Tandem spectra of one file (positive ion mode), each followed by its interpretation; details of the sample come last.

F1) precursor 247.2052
103.0524:2312 | 105.0306:1356 | 105.0696:3457 C8H9+ loss of C9H18O |
107.0494:9999 C7H7O+ loss of C10H20 | 107.0848:239 | 115.0523:603 |
116.0625:456 | 118.0411:1022 | 120.0516:289 |
121.0653:965 C8H9O+ loss of C9H18 | 128.0600:2346 | 131.0842:1256 C10H11+ loss of C7H16O |
141.0696:783 | 143.0847:325 | 144.0955:1649 |
145.0890:108 | 145.1020:299 | 147.0803:665 C10H11O+ loss of C7H16 |
159.0692:848 | 173.1355:924 | 174.0889:264 |
175.1076:352 | 191.1374:1114 | 201.1646:227 |
215.0820:1944 | 218.0901:152
Call: Ion formula probably C17H27O+. Eluted at 11.1 min.

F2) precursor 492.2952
105.0697:936 C8H9+ | 107.0850:2019 C8H11+ | 109.1013:837 C8H13+ |
131.0851:1407 C10H11+ | 135.1163:449 C10H15+ | 136.0766:1209 C8H10NO+ |
145.0305:441 | 149.0941:593 | 150.0553:429 C8H8NO2+ |
155.0867:798 | 159.1128:477 | 161.0944:437 C11H13O+ |
162.0538:555 C9H8NO2+ | 164.0699:781 C9H10NO2+ | 173.0592:557 C11H9O2+ |
180.0643:1180 C9H10NO3+ | 189.1247:470 | 190.0488:1131 C10H8NO3+ |
194.0816:488 C10H12NO3+ | 204.0630:2119 | 206.0450:1659 C10H8NO4+ |
207.1353:500 | 216.0664:1299 C12H10NO3+ | 232.0595:9989 C12H10NO4+ |
234.0741:510 C12H12NO4+ | 250.0693:803 C12H12NO5+ | 252.0857:1938 C12H14NO5+ |
268.0847:912 | 270.0934:698 | 286.0906:9999 C12H16NO7+ |
324.1150:479 | 333.2201:444 C24H29O+ loss of C3H13NO6 | 336.1470:1185 |
362.1594:1423 C19H24NO6+ loss of C8H18O | 410.2701:619 C26H36NO3+ loss of CH6O4 | 474.2818:560 C27H40NO6+ loss of H2O
Call: [M+H]+ of C27H41NO7; best candidate, uncertain: Funiculosin, CCC(C)CC(C)C=C(C)C1OC(c2c(O)c(C3C(O)C(O)C(O)C3O)cn(C)c2=O)CC=C1C. Eluted at 10.8 min.
Chance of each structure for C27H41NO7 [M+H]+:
  0.54 Funiculosin, CCC(C)CC(C)C=C(C)C1OC(c2c(O)c(C3C(O)C(O)C(O)C3O)cn(C)c2=O)CC=C1C
  0.46 something else

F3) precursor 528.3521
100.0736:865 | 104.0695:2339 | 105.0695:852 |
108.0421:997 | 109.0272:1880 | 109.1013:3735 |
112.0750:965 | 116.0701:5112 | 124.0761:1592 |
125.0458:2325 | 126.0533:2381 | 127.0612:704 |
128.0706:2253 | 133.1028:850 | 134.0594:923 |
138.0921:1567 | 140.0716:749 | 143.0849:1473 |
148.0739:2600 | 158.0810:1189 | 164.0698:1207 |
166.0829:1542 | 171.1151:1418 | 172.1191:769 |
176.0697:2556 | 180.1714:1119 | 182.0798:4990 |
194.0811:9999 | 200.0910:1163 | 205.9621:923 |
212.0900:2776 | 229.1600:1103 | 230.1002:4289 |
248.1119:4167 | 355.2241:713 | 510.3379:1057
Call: Neutral losses: H2O to 510.3379. Tentative formulas, best first: C28H50NO8+ (100% of fragment height). Top candidate: [M+H]+ of C28H49NO8. If C28H50NO8+: fragment formulas: 510.3379 C28H48NO7+, 248.1119 C10H18NO6+, 230.1002 C10H16NO5+, 212.0900 C10H14NO4+, 200.0910 C9H14NO4+, 194.0811 C10H12NO3+, 182.0798 C9H12NO3+, 176.0697 C10H10NO2+, 171.1151 C13H15+, 164.0698 C9H10NO2+, 158.0810 C7H12NO3+, 148.0739 C9H10NO+, 143.0849 C11H11+, 138.0921 C8H12NO+, 134.0594 C8H8NO+, 128.0706 C6H10NO2+, 126.0533 C6H8NO2+, 124.0761 C7H10NO+, 116.0701 C5H10NO2+, 112.0750 C6H10NO+, 109.1013 C8H13+, 109.0272 C6H5O2+, 105.0695 C8H9+, 104.0695 C4H10NO2+. Eluted at 10.9 min.

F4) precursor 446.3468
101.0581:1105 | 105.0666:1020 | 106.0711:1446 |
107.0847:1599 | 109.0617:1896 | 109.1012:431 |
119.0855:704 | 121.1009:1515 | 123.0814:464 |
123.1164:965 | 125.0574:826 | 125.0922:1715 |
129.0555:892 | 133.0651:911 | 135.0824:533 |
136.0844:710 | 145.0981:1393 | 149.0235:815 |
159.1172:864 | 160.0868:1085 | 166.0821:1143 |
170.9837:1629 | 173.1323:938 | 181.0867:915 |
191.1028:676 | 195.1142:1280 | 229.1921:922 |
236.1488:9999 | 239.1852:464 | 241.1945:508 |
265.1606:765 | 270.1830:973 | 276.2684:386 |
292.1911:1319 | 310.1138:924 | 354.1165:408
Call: Low-mass fragments fit 173.1323 C13H17+, 159.1172 C12H15+, 123.1164 C9H15+, 119.0855 C9H11+. Eluted at 10.9 min.

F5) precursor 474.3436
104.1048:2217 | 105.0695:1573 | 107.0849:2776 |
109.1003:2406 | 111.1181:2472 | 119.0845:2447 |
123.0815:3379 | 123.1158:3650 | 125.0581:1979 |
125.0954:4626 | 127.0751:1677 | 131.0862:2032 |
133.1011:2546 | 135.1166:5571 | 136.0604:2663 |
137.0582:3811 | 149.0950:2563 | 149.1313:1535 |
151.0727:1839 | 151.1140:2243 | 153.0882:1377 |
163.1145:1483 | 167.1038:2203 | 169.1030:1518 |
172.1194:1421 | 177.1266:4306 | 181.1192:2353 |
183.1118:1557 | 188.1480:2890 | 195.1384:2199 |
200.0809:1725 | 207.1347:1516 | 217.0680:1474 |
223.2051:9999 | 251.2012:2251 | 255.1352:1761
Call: Low-mass fragments fit 135.1166 C10H15+, 131.0862 C10H11+, 107.0849 C8H11+, 105.0695 C8H9+. Eluted at 10.9 min.

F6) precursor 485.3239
105.0695:2499 C8H9+ | 107.0853:9999 C8H11+ | 109.1012:1426 C8H13+ |
117.0666:1468 | 119.0850:3706 C9H11+ | 123.1174:1922 C9H15+ |
125.0587:2737 C7H9O2+ | 133.1005:2427 | 135.0781:1568 |
135.1143:2053 | 145.0999:2788 C11H13+ | 147.0784:1905 |
149.0932:2153 | 149.1323:1104 C11H17+ | 157.1005:2641 C12H13+ |
159.1155:1173 C12H15+ | 161.1308:1577 C12H17+ | 163.1148:1869 |
165.1299:1312 | 169.1006:4929 C13H13+ | 173.1330:2389 C13H17+ |
175.1128:1348 | 185.1290:3303 | 189.1248:1737 |
197.1295:1766 | 199.1478:1209 C15H19+ | 209.1304:1509 C16H17+ |
225.1279:1343 C16H17O+ | 253.1896:1708 | 257.1492:1102 |
270.1205:1211 | 295.1114:1125 | 421.2176:1155 |
439.3090:1231 | 441.2965:1803 C28H41O4+ loss of C2H4O | 467.3134:2622 C30H43O4+ loss of H2O
Call: Ion formula probably C30H45O5+. This ion alone may not settle the call. Eluted at 10.8 min.

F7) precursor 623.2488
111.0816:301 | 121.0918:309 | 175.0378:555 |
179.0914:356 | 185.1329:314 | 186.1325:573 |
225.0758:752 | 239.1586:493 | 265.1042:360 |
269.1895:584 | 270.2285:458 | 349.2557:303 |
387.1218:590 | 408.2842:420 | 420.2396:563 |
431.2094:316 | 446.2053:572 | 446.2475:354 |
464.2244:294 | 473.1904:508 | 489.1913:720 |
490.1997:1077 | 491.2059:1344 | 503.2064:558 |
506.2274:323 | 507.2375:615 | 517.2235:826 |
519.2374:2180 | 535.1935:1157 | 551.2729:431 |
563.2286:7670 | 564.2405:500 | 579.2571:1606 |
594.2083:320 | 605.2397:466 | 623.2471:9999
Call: Neutral losses: CO2 to 579.2571, C2H4O2 to 563.2286, C5H8O4 to 491.2059. Tentative formulas, best first: C35H35N4O7+ (96% of fragment height). Eluted at 11.1 min.

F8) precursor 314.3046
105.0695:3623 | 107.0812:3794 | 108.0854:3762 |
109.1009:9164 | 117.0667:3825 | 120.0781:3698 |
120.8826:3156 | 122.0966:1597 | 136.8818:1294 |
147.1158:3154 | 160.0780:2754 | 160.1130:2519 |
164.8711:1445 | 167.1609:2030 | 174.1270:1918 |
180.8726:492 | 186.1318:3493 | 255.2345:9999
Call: Low-mass fragments fit 109.1009 C8H13+, 105.0695 C8H9+. Eluted at 11.2 min.

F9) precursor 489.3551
101.0581:1594 C5H9O2+ | 104.1063:6606 | 107.0864:9999 C8H11+ |
109.0650:2268 C7H9O+ | 109.1001:4621 C8H13+ | 113.0953:3669 C7H13O+ |
117.0705:3127 C9H9+ | 119.0840:5624 C9H11+ | 121.1007:3852 |
123.0818:3891 | 123.1164:2531 C9H15+ | 125.0949:4511 C8H13O+ |
131.0838:2600 C10H11+ | 133.1014:9774 | 135.1160:2230 C10H15+ |
139.0730:1711 | 145.0989:3584 | 147.1171:7968 C11H15+ |
149.0960:4868 C10H13O+ | 157.1002:1755 C12H13+ | 159.1172:2739 C12H15+ |
160.1215:1976 | 161.1308:2712 C12H17+ | 169.1030:1736 |
171.1139:3249 | 185.0393:1603 | 185.1318:2274 C14H17+ |
187.1288:2467 | 191.1028:1587 | 192.1747:1971 |
197.1186:1670 | 205.1196:3225 | 215.0808:1838 |
221.1269:1835 | 271.0951:1919 | 443.3325:2267
Call: Ion formula probably C30H49O5+. Eluted at 11.0 min.

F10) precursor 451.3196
105.0694:6518 C8H9+ | 107.0858:9857 C8H11+ | 108.0421:2163 |
109.1013:4575 C8H13+ | 110.0965:2256 | 112.0463:4531 |
119.0843:9999 C9H11+ | 121.0998:5966 | 123.0815:5800 |
125.0574:2986 | 125.0962:3969 C8H13O+ | 133.1006:7895 |
135.0785:4414 | 135.1160:7558 C10H15+ | 139.1096:4021 |
145.0641:3269 C10H9O+ | 145.1012:7909 C11H13+ | 147.0779:2881 |
147.1169:5385 C11H15+ | 151.1093:3686 | 155.0831:4965 |
157.1002:7148 C12H13+ | 161.0946:4548 C11H13O+ | 163.1104:5722 C11H15O+ |
171.1186:8085 | 175.1465:2004 C13H19+ | 183.1160:2445 C14H15+ |
184.1236:2347 | 185.1291:4377 | 209.1347:4211 |
213.1636:2414 C16H21+ | 215.1427:2617 C15H19O+ | 245.1529:2174 C16H21O2+ |
302.1548:2091 | 317.0449:2461 | 365.2461:3176 C25H33O2+ loss of C5H10O
Call: Ion formula probably C30H43O3+. This scan alone may not settle the call. Eluted at 11.0 min.

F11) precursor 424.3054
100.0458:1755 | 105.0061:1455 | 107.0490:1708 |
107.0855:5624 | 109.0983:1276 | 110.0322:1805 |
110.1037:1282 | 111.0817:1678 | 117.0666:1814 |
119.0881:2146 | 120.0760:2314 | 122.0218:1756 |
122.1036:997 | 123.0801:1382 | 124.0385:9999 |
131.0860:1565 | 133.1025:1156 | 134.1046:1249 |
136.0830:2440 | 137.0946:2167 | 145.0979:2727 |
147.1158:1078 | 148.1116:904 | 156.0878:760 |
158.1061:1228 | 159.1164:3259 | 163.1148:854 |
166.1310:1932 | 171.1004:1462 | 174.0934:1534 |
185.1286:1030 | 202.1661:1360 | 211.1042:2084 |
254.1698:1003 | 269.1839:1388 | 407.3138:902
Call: Ion formula probably C24H42NO5+. Eluted at 10.8 min.

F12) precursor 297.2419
103.0592:1844 | 105.0695:2030 C8H9+ loss of C10H24O3 | 106.0747:1763 |
107.0526:946 | 107.0853:4641 C8H11+ loss of C10H22O3 | 109.0616:2820 |
109.1013:9999 C8H13+ loss of C10H20O3 | 111.0817:1680 | 115.0551:702 C9H7+ loss of C9H26O3 |
123.0796:5234 C8H11O+ loss of C10H22O2 | 131.0872:1327 | 135.0782:2091 |
137.0946:3811 C9H13O+ loss of C9H20O2 | 139.1136:784 | 143.0868:405 |
145.0949:834 | 156.0924:1128 | 159.1158:1420 C12H15+ loss of C6H18O3 |
166.0773:2571 | 169.0850:722 C9H13O3+ loss of C9H20 | 195.0804:1992
Call: Likely formula C18H32O3 ([M+H]+, ion C18H33O3+). Eluted at 11.0 min.

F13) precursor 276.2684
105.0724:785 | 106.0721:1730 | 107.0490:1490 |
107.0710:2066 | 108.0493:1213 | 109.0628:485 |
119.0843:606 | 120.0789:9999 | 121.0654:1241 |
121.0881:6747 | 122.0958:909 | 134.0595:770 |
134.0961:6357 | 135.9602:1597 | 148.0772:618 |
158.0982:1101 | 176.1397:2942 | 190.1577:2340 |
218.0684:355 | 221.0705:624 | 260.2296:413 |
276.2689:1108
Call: Ion formula probably C19H34N+. Much of the strong signal is not assigned to this ion. Eluted at 10.9 min.

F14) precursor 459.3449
105.0696:1896 C8H9+ | 106.0723:2409 | 107.0848:7870 C8H11+ |
109.0653:3347 C7H9O+ | 109.1024:4001 | 111.0787:2027 C7H11O+ |
119.0839:3527 C9H11+ | 121.0653:2949 C8H9O+ | 121.1002:7724 |
123.1164:3122 C9H15+ | 133.0646:1838 C9H9O+ | 133.1007:5546 |
135.0795:4152 C9H11O+ | 135.1143:3994 | 139.0730:2157 |
145.1001:2846 C11H13+ | 147.1159:5800 C11H15+ | 149.0941:1804 |
149.1354:1802 | 157.1003:4338 C12H13+ | 161.0944:2096 C11H13O+ |
163.1120:1893 C11H15O+ | 163.1466:9999 C12H19+ | 167.0860:1838 C13H11+ |
173.1329:5873 C13H17+ | 175.1489:2141 C13H19+ | 185.1318:3908 C14H17+ |
187.1471:6288 C14H19+ | 189.1626:2629 C14H21+ | 191.1410:3381 C13H19O+ |
201.1630:2502 C15H21+ | 203.1430:2303 C14H19O+ | 205.1542:2168 |
255.2085:2505 C19H27+ | 281.1864:1996 | 333.9854:2276
Call: Ion formula probably C29H47O4+. Eluted at 11.0 min.

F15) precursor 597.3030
105.0696:1575 C8H9+ | 106.0712:444 | 107.0489:535 C7H7O+ |
107.0849:1744 C8H11+ | 109.0286:2315 C6H5O2+ | 109.1017:2995 C8H13+ |
111.1161:669 C8H15+ | 113.0949:492 C7H13O+ | 119.0852:683 C9H11+ |
121.1008:3105 | 123.1164:2632 C9H15+ | 125.0962:1191 C8H13O+ |
127.0369:508 | 133.0990:1012 | 135.1161:2009 C10H15+ |
137.0938:776 | 137.1311:456 C10H17+ | 143.0808:599 |
145.1010:930 C11H13+ | 147.1157:857 C11H15+ | 149.1330:937 C11H17+ |
151.1470:536 C11H19+ | 155.0091:5600 C3H8O5P+ | 159.0798:479 C11H11O+ |
161.1298:1649 | 163.0584:618 C6H11O5+ | 163.1470:663 C12H19+ |
169.9637:718 | 173.0186:448 | 175.1474:519 C13H19+ |
181.1618:401 | 189.1626:436 C14H21+ | 245.2270:513 C18H29+ |
261.0380:973 | 301.2480:370 | 337.2720:9999 C21H37O3+
Call: Tentatively the lipid LPI 18:2 (C27H49O12P, [M+H]+). Eluted at 11.0 min.

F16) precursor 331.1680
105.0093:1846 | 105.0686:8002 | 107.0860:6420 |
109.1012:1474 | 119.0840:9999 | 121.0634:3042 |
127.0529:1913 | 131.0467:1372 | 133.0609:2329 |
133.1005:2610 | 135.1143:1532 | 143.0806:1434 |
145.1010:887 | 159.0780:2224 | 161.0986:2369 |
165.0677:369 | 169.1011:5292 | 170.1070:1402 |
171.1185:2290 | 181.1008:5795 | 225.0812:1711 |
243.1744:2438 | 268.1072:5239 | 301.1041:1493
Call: Low-mass fragments fit 169.1011 C13H13+, 145.1010 C11H13+, 109.1012 C8H13+, 107.0860 C8H11+. Eluted at 11.1 min.

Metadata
Organism or sample type: Oldenlandia diffusa
Mass spectrometer: 6545 Q-TOF LC/MS
Preparation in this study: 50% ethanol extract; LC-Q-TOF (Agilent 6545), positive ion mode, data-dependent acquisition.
Extract: 50% ethanol
Material: herbal medicine (traditional Chinese medicine) extract
Dataset: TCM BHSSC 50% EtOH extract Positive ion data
Tags: TCM, 50% EtOH extract
